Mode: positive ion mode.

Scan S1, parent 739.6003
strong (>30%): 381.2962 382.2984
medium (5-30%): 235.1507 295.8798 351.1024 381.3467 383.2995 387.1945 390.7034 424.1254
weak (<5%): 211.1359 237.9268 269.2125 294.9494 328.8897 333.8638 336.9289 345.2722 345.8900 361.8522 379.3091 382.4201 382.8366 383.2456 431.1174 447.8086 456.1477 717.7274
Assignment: Tentative composition C42H84NaO8+. A better scan would help confirm this. Estimated probability 0.82. Elutes at 8.5 min.
Assigned peaks: 235.1507 C18H19+; 269.2125 C16H29O3+; 379.3091 C20H43O6+

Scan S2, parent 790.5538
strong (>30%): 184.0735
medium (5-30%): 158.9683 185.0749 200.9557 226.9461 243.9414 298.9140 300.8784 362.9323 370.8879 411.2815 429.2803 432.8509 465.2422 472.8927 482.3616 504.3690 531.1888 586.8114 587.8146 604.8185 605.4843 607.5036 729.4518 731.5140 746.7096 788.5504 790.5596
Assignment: Tentative composition C42H81NO10P+. A better scan would help confirm this. Elutes at 8.6 min.

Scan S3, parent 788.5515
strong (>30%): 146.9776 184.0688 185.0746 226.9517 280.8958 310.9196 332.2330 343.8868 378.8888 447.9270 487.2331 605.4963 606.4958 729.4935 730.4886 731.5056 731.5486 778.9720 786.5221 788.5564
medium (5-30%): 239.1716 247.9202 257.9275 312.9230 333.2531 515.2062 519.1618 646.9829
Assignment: Tentative composition C44H80NNaO7P+. This ion alone may not settle the call. Much of the strong signal is not assigned to this ion. Elutes at 9.0 min.

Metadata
Organism or sample type: Acropora yongei
Acquired on: maXis
Sample: material: coral tissue extract; method: C18 UPLC, positive ESI, maXis Q-TOF; extract: 70% methanol
Project: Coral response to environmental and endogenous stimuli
